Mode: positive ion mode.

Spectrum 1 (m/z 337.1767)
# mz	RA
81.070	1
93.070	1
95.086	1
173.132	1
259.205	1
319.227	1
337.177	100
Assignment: [M+Na]+ of C20H26O3; a weak lead is 4-Oxoretinoic acid, CC(C=CC1=C(C)C(=O)CCC1(C)C)=CC=CC(C)=CC(=O)O or something close to it. (p = 0.55). tR 5.1 min.
Ranked candidates for C20H26O3 [M+Na]+: 4-Oxoretinoic acid, CC(C=CC1=C(C)C(=O)CCC1(C)C)=CC=CC(C)=CC(=O)O: 0.34; CC(C)C1=C2C3CC=C(C=O)CC(=O)C3(C)CCC2(C=O)CC1: 0.05; Momilactone A, C=CC1(C)CCC2C(=CC3OC(=O)C4(C)C(=O)CCC2(C)C34)C1: 0.04; DACP analog of retinoic acid, CC(=O)C1=C(C=CC(C)=CC=CC(C)=CC(=O)O)C(C)(C)CC1: 0.03; none of these: 0.54
Annotated peaks: 337.177 C20H26NaO3+ (precursor); 173.132 C13H17+; 95.086 C7H11+; 93.070 C7H9+; 81.070 C6H9+

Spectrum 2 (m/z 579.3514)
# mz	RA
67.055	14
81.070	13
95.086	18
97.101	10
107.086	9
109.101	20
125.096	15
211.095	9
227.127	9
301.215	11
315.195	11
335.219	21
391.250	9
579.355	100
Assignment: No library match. Ranked ion formulas (unconfirmed): C30H52NaO9+ (100% of fragment height). Low-mass fragments fit 109.101 C8H13+, 107.086 C8H11+, 97.101 C7H13+, 95.086 C7H11+, 81.070 C6H9+, 67.055 C5H7+. tR 5.1 min.

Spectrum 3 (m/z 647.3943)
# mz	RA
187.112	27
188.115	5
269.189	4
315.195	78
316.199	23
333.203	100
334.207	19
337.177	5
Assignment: Tentative composition C40H55O7+. Another ion of the same compound would help confirm this. tR 5.1 min.

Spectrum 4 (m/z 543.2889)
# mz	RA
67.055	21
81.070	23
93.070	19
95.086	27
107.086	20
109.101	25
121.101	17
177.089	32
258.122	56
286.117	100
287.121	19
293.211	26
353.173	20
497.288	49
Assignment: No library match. Formula: undetermined. Low-mass fragments fit 121.101 C9H13+, 109.101 C8H13+, 107.086 C8H11+, 95.086 C7H11+, 93.070 C7H9+, 81.070 C6H9+, 67.055 C5H7+. tR 5.1 min.

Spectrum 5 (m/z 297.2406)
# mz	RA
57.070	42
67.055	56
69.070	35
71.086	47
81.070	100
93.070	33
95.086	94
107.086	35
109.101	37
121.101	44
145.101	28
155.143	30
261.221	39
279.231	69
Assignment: The ion is C18H33O3+. This scan alone may not settle the call. (p = 0.91). tR 5.1 min.
Annotated peaks: 279.231 C18H31O2+ (H2O lost); 261.221 C18H29O+ (2 H2O lost); 155.143 C10H19O+; 145.101 C11H13+; 121.101 C9H13+; 109.101 C8H13+; 107.086 C8H11+; 95.086 C7H11+; 93.070 C7H9+; 81.070 C6H9+; 71.086 C5H11+; 69.070 C5H9+; 67.055 C5H7+; 57.070 C4H9+

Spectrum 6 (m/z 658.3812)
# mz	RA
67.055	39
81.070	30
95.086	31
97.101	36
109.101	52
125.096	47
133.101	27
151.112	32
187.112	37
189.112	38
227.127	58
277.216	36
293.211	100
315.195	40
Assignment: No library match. Ranked ion formulas (unconfirmed): C33H56NO12+ (100% of fragment height). Low-mass fragments fit 133.101 C10H13+, 109.101 C8H13+, 97.101 C7H13+, 95.086 C7H11+, 81.070 C6H9+, 67.055 C5H7+. tR 5.1 min.

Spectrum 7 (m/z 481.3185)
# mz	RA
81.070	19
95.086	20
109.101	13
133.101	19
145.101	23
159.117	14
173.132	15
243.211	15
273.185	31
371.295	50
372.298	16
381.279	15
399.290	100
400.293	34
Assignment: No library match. Formula: undetermined. Low-mass fragments fit 173.132 C13H17+, 159.117 C12H15+, 145.101 C11H13+, 133.101 C10H13+, 109.101 C8H13+, 95.086 C7H11+, 81.070 C6H9+. tR 5.1 min.

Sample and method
Sample origin: Mus musculus
Instrument: Q Exactive
Preparation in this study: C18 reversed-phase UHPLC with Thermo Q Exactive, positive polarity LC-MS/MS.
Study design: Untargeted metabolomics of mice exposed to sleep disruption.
Strain: C57BL/6N
Treatment: sleep disruption (group not specified)
Method: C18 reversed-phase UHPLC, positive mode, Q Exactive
Data set: ONR MouseStudy
